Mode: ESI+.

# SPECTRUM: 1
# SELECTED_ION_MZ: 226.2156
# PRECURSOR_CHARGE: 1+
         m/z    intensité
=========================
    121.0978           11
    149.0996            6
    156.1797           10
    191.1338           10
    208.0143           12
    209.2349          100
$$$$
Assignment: The ion is C14H28NO+. A better scan would help confirm this. Some main peaks are unassigned, so the spectrum may be mixed. RT 25.0 min.

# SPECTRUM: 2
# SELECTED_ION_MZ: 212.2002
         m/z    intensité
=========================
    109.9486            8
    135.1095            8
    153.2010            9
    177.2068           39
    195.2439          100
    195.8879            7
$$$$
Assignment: Best ion formula, uncertain: C13H26NO+. Some main peaks are unassigned, so the spectrum may be mixed. RT 25.1 min.

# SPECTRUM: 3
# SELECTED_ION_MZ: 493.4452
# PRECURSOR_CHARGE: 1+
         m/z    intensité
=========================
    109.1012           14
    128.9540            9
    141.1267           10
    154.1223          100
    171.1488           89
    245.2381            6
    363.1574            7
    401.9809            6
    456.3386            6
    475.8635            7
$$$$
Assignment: By mass alone: 109.1012 C8H13+. Formula candidates: C29H57N4O2+ (49% of fragment height). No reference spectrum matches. RT 25.2 min.

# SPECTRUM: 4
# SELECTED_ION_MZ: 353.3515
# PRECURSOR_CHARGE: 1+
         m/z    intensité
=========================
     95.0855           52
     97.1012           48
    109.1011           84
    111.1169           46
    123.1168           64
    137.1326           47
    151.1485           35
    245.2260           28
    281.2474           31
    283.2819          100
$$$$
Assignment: By mass alone: 151.1485 C11H19+, 137.1326 C10H17+, 123.1168 C9H15+, 111.1169 C8H15+, 109.1011 C8H13+, 97.1012 C7H13+, 95.0855 C7H11+. No confident formula. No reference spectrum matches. RT 25.4 min.

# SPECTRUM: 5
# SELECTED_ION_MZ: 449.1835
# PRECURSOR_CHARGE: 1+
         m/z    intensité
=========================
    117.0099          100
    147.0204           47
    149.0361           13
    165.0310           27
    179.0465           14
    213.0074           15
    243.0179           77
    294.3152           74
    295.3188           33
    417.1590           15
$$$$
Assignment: Best ion formula, uncertain: C20H35O7P2+. RT 25.5 min.
Peak assignments: 417.1590 C19H31O6P2+; 243.0179 C6H13O6P2+; 213.0074 C5H11O5P2+; 179.0465 C6H12O4P+; 165.0310 C5H10O4P+; 149.0361 C5H10O3P+; 147.0204 C5H8O3P+

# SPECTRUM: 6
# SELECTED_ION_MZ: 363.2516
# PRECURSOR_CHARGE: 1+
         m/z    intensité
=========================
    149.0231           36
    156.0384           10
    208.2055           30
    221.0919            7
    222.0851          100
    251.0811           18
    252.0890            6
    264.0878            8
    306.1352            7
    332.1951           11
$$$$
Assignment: The ion is C22H35O4+. A better scan would help confirm this. Some main peaks are unassigned, so the spectrum may be mixed. RT 25.8 min.

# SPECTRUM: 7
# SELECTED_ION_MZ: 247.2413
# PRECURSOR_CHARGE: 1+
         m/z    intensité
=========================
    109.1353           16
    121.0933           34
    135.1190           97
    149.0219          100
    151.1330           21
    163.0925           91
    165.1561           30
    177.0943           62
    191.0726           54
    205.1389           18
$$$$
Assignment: The ion is C18H31+. A better scan would help confirm this. Some main peaks are unassigned, so the spectrum may be mixed. RT 25.9 min.

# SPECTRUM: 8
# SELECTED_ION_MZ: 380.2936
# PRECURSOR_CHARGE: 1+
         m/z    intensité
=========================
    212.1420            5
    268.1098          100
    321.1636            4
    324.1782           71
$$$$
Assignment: The ion is C26H38NO+. A better scan would help confirm this. Some main peaks are unassigned, so the spectrum may be mixed. RT 26.0 min.

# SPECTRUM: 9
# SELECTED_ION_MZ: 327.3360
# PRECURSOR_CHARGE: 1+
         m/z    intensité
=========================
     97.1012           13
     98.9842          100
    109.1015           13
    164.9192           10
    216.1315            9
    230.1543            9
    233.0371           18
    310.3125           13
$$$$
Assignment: By mass alone: 109.1015 C8H13+, 97.1012 C7H13+. No confident formula. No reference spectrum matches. RT 26.3 min.

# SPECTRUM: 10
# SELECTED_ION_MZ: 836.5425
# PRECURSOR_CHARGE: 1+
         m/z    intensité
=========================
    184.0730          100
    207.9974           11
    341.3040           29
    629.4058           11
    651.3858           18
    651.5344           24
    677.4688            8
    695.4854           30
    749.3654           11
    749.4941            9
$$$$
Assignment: Likely the lipid PS 40:6 (C46H78NO10P, [M+H]+). RT 26.3 min.
Peak assignments: 677.4688 C43H66O4P+; 651.3858 C35H58NO8P+•; 341.3040 C21H41O3+; 184.0730 C5H15NO4P+

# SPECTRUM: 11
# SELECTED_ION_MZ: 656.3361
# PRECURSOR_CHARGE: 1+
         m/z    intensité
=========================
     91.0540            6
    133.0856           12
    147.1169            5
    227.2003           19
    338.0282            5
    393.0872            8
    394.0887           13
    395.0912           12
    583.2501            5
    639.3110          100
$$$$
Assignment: Mass differences fit NH3 to 639.3110. By mass alone: 91.0540 C7H7+. No confident formula. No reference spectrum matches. RT 26.5 min.

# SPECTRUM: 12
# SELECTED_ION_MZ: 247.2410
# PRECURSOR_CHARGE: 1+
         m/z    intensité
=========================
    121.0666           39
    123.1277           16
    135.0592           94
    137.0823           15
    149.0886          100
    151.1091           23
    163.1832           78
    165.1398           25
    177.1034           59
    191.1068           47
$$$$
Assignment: The ion is C18H31+. A better scan would help confirm this. Some main peaks are unassigned, so the spectrum may be mixed. RT 27.0 min.

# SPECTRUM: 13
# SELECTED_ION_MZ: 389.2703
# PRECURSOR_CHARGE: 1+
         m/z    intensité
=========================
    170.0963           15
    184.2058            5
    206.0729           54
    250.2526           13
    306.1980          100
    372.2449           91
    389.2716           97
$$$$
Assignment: Mass differences fit NH3 to 372.2449. By mass alone: 170.0963 C12H12N+. Formula candidates: C24H38ClN2+ (100% of fragment height). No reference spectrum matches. RT 27.1 min.

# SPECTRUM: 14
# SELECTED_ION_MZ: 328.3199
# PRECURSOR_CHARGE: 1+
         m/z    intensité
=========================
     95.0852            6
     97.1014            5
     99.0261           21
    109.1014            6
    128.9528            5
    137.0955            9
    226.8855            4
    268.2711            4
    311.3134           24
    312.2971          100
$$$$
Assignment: Best ion formula, uncertain: C20H42NO2+. Some main peaks are unassigned, so the spectrum may be mixed. RT 27.3 min.

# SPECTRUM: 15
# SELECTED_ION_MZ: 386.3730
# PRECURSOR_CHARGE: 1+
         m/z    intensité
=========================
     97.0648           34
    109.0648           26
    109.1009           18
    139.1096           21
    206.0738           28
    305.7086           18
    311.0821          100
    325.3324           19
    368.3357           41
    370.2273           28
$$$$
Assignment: By mass alone: 109.1009 C8H13+, 109.0648 C7H9O+, 97.0648 C6H9O+. No confident formula. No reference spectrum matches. RT 27.4 min.

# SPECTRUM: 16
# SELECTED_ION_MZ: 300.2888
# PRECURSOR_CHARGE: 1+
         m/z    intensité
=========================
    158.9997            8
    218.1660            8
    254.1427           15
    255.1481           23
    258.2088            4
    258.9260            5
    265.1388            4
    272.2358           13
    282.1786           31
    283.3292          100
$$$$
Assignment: The ion is C18H38NO2+. Some main peaks are unassigned, so the spectrum may be mixed. RT 27.5 min.

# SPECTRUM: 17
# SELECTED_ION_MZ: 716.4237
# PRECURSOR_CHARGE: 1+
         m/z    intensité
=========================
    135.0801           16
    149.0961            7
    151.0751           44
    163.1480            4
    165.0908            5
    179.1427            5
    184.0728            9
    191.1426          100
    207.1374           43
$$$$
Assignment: Best ion formula, uncertain: C42H58N3O7+. RT 27.6 min.
Peak assignments: 207.1374 C13H19O2+; 191.1426 C13H19O+; 179.1427 C12H19O+; 165.0908 C10H13O2+; 163.1480 C12H19+; 151.0751 C9H11O2+; 149.0961 C10H13O+; 135.0801 C9H11O+
Candidates for C42H57N3O7 [M+H]+, with the chance of each: Cc1cc(C(C)(C)C)c(O)c(C)c1Cn1c(=O)n(Cc2c(C)cc(C(C)(C)C)c(O)c2C)c(=O)n(Cc2c(C)c(O)c(C(C)(C)C)c(O)c2C)c1=O (in silico): 0.16; other: 0.84

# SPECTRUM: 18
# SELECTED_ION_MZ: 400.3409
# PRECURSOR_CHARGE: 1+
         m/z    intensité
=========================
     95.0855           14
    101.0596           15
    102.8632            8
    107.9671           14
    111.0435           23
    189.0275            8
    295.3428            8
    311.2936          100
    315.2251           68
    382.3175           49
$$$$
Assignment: Best ion formula, uncertain: C23H46NO4+. A better scan would help confirm this. RT 27.8 min.
Peak assignments: 311.2936 C20H39O2+; 111.0435 C6H7O2+; 101.0596 C5H9O2+; 95.0855 C7H11+

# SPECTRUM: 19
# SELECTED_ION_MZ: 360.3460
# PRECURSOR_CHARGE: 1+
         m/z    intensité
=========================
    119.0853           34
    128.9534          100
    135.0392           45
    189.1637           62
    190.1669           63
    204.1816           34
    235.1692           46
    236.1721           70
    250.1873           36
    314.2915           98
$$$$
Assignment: By mass alone: 119.0853 C9H11+. No confident formula. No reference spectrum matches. RT 27.9 min.

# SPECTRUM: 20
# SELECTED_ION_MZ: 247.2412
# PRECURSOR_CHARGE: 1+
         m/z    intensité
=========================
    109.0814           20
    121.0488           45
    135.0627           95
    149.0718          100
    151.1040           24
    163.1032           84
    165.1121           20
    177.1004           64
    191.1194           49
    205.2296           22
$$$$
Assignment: The ion is C18H31+. A better scan would help confirm this. Some main peaks are unassigned, so the spectrum may be mixed. RT 28.0 min.

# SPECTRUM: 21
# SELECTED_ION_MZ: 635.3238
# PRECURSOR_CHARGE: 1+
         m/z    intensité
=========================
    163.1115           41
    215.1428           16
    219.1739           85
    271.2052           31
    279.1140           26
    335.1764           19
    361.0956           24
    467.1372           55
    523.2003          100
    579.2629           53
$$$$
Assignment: Mass differences fit C4H8 to 579.2629. By mass alone: 163.1115 C11H15O+. No confident formula. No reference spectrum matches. RT 28.0 min.

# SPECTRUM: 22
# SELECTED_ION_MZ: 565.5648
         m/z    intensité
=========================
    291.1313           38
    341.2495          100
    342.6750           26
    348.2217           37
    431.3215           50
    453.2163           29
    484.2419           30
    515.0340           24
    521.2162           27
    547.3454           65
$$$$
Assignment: The ion is C36H73N2O2+. A better scan would help confirm this. RT 28.3 min.

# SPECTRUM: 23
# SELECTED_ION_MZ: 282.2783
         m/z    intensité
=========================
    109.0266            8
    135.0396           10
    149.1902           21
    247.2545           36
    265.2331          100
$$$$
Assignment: Best ion formula, uncertain: C18H36NO+. Some main peaks are unassigned, so the spectrum may be mixed. RT 28.4 min.

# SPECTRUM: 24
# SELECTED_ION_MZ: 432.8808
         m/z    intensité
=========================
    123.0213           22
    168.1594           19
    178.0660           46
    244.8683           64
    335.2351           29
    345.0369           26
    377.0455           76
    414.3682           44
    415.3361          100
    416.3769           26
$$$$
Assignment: Likely inorganic or metal-containing ion. A better scan would help confirm this. RT 28.7 min.

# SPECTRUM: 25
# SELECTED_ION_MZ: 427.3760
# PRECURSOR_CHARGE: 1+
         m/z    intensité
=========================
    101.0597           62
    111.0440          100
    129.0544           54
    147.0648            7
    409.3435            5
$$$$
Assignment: Ion C26H51O4+, likely [M+H]+ of C26H50O4; structure open. Class: Fatty Acyls. RT 28.9 min.
Peak assignments: 147.0648 C6H11O4+; 129.0544 C6H9O3+; 111.0440 C6H7O2+; 101.0597 C5H9O2+
Candidates for C26H50O4 [M+H]+, with the chance of each: bis(8-methylnonyl) hexanedioate, CC(C)CCCCCCCOC(=O)CCCCC(=O)OCCCCCCCC(C)C: 0.21; didecyl hexanedioate, CCCCCCCCCCOC(=O)CCCCC(=O)OCCCCCCCCCC: 0.08; bis(5-methyl-2-propan-2-ylhexyl) hexanedioate, CC(C)CCC(COC(=O)CCCCC(=O)OCC(CCC(C)C)C(C)C)C(C)C: 0.03; other: 0.68

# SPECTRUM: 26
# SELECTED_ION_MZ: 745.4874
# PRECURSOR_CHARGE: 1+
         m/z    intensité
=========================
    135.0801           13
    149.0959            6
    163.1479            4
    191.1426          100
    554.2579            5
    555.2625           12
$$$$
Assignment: By mass alone: 149.0959 C10H13O+. Formula candidates: C43H69O10+ (75% of fragment height). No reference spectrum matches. RT 28.9 min.

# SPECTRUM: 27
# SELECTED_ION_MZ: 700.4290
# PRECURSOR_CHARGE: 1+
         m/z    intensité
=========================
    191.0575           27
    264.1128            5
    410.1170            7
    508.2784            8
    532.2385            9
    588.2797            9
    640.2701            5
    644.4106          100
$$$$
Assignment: Best ion formula, uncertain: C42H58N3O6+. This ion alone may not settle the call. RT 29.0 min.

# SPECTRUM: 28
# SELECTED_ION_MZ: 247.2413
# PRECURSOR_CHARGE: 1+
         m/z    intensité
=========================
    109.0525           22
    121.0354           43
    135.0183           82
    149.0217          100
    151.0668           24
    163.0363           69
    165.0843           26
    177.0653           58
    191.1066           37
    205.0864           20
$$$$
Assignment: The ion is C18H31+. A better scan would help confirm this. Some main peaks are unassigned, so the spectrum may be mixed. RT 29.0 min.

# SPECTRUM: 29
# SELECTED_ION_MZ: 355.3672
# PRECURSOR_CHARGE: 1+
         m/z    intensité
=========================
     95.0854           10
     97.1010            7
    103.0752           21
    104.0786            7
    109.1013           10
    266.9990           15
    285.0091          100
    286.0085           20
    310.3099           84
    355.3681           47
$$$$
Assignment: Likely siloxane background ion. RT 29.0 min.

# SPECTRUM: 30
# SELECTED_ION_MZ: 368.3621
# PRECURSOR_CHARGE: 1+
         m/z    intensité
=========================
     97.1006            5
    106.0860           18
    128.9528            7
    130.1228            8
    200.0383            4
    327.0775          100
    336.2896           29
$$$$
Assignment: By mass alone: 130.1228 C7H16NO+, 106.0860 C4H12NO2+. No confident formula. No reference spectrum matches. RT 29.2 min.

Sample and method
Organism: Mus musculus
MS platform: LTQ Orbitrap Velos
Preparation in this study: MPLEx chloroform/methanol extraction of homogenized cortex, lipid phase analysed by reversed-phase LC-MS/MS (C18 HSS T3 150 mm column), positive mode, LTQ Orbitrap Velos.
Material: brain cortex
Strain: C57BL/6J
Method: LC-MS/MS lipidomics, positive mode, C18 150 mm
Extract: MPLEx chloroform/methanol, lipid phase
Treatment: mock (PBS)
Time: 1 days
Data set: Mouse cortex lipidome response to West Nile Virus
Tags: omics, lipidomics, WNV
